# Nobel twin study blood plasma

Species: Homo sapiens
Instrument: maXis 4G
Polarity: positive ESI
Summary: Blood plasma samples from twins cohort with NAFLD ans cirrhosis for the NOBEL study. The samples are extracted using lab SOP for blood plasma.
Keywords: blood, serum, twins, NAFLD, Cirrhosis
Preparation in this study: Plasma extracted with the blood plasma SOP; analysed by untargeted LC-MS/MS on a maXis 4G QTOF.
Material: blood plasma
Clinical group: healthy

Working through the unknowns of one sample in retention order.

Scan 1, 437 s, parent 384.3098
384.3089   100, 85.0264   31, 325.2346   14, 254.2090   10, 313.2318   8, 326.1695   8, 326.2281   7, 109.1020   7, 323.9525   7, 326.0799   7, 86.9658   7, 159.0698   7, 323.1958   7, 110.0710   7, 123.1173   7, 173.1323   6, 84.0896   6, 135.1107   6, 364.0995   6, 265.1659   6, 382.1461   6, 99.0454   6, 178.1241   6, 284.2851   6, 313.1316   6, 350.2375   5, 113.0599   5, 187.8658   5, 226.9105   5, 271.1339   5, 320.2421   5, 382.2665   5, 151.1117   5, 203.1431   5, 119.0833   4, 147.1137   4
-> Neutral losses: C3H9N to 325.2346. Best ion formula, uncertain: C22H42NO4+. This scan alone may not settle the call.

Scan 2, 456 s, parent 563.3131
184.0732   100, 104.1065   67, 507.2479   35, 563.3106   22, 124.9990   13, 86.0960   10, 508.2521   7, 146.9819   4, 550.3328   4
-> Fragments with one fitting formula: 104.1065 C5H14NO+, 86.0960 C5H12N+. Possible markers: 104.1065 (choline).

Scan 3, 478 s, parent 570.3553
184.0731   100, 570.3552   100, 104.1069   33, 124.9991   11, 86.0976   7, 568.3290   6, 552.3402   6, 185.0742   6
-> Tentatively the lipid LPC 22:5 (C30H52NO7P, [M+H]+). This scan alone may not settle the call. (p = 0.69)

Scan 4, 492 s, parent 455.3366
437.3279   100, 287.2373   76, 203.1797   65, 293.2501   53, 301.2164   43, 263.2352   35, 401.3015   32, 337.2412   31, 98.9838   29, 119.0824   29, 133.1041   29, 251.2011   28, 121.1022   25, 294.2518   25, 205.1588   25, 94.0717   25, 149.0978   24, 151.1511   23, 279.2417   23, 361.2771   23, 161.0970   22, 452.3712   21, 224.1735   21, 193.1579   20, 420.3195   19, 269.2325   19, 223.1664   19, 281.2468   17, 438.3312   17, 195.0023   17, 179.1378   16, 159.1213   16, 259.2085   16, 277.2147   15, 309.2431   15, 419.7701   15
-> Best ion formula, uncertain: C26H47O6+. This scan alone may not settle the call. Much of the strong signal is not assigned to this ion.

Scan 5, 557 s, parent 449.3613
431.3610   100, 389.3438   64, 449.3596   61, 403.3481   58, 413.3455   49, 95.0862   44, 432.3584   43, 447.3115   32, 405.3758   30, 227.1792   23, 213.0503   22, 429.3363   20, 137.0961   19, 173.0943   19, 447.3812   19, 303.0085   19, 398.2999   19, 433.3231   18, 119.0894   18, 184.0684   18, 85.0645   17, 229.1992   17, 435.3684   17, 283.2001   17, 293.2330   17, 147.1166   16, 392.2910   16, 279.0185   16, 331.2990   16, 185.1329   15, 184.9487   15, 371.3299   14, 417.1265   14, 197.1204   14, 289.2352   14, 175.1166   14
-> Best ion formula, uncertain: C28H49O4+. This scan alone may not settle the call.

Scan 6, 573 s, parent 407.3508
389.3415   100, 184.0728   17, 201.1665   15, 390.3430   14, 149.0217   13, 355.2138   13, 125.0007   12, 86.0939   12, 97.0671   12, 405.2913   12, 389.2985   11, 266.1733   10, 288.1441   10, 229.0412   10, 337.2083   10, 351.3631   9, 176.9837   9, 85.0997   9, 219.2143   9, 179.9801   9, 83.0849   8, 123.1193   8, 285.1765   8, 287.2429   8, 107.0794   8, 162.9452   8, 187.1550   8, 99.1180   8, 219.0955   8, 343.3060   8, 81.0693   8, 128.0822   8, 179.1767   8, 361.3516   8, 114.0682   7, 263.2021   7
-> Best ion formula, uncertain: C26H47O3+. This scan alone may not settle the call. Much of the strong signal is not assigned to this ion.

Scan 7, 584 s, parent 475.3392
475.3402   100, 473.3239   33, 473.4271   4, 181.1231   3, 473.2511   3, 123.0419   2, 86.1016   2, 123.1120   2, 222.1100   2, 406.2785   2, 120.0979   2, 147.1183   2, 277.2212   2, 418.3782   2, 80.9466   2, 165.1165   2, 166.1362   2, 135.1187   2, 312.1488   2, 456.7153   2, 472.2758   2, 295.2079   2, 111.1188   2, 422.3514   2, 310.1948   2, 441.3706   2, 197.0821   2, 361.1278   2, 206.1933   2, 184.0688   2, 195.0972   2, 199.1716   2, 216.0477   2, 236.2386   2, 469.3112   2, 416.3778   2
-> Best ion formula, uncertain: C27H48NaO5+.

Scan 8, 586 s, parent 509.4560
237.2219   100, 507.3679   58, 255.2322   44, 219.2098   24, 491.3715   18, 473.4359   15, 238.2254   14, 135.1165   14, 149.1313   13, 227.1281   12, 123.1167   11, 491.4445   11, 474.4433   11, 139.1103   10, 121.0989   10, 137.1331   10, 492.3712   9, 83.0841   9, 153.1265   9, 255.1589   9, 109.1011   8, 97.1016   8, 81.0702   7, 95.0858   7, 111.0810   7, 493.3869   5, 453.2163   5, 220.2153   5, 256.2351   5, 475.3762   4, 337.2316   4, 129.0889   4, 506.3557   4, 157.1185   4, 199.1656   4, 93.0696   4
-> Neutral losses: H2O to 491.4445. Ion formula C32H61O4+; adduct and structure open.

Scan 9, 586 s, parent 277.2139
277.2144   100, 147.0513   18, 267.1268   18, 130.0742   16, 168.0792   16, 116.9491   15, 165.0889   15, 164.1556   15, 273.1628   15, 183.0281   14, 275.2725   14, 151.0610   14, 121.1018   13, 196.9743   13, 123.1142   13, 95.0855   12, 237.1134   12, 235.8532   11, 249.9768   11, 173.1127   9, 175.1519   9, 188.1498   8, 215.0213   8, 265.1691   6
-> Ion formula C16H30NaO2+; adduct and structure open. This ion alone may not settle the call.

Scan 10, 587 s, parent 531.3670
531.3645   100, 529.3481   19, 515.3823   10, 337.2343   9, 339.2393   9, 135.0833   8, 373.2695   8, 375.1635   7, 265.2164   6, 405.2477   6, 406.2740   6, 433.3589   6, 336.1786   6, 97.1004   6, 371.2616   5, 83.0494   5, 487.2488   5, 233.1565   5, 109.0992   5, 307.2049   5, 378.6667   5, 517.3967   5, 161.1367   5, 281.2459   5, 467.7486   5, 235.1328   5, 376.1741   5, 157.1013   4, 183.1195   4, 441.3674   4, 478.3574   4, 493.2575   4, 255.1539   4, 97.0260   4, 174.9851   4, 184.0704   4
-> Best ion formula, uncertain: C30H52NaO6+. This scan alone may not settle the call.

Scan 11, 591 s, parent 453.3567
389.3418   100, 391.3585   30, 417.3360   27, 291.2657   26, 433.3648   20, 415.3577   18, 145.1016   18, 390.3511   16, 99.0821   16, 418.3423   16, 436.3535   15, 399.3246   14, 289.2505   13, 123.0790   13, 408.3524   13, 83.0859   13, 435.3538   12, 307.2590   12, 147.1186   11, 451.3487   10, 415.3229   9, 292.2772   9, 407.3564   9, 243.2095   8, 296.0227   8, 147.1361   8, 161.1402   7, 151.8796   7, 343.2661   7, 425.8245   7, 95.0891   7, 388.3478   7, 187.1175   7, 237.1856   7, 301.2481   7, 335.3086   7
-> Neutral losses: 2 H2O to 417.3360, 3 H2O to 399.3246. Best ion formula, uncertain: C27H49O5+. (p = 0.80)

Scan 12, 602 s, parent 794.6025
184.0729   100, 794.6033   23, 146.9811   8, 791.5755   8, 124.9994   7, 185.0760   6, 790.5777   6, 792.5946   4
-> Best ion formula, uncertain: C46H85NO7P+. Class: Glycerophospholipids. (p = 0.63)

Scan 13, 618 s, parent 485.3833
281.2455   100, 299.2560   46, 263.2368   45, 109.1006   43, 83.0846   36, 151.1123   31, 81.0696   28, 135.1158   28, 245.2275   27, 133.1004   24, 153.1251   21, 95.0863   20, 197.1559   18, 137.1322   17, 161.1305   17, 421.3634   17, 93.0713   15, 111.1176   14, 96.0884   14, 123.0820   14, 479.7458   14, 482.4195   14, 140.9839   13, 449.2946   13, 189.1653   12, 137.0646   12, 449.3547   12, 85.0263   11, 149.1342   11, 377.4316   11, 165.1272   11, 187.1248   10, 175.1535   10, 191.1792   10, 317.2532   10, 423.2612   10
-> Best ion formula, uncertain: C28H53O6+.

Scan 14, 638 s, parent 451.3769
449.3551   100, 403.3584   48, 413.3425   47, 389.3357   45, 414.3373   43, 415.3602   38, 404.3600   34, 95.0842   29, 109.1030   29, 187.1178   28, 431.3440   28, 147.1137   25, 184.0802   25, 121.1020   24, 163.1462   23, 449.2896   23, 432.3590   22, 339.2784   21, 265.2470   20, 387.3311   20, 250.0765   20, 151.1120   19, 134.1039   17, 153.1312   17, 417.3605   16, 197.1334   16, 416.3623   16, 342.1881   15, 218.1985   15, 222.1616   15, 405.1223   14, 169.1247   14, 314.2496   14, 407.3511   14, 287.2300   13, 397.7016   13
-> Ion formula C28H51O4+; adduct and structure open. This scan alone may not settle the call. Much of the strong signal is not assigned to this ion.

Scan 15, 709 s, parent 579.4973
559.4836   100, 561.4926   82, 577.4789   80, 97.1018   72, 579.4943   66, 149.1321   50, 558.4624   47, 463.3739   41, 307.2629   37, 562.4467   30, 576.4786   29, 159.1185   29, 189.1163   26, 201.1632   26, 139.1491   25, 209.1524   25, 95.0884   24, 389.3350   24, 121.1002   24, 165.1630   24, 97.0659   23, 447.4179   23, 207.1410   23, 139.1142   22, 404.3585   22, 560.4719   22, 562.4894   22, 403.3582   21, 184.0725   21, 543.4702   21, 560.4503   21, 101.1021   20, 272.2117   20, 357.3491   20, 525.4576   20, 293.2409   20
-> Best ion formula, uncertain: C36H67O5+. This scan alone may not settle the call.

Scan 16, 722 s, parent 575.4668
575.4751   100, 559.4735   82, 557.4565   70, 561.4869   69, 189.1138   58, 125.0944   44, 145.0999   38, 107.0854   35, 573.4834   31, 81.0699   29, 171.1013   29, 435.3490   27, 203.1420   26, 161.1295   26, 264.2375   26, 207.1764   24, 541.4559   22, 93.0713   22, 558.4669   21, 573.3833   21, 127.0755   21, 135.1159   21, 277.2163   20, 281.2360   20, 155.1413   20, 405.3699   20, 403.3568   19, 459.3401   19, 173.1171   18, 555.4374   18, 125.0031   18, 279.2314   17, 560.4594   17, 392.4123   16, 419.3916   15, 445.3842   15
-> Neutral losses: H2O to 557.4565. Fragments with one fitting formula: 171.1013 C9H15O3+, 107.0854 C8H11+, 81.0699 C6H9+.
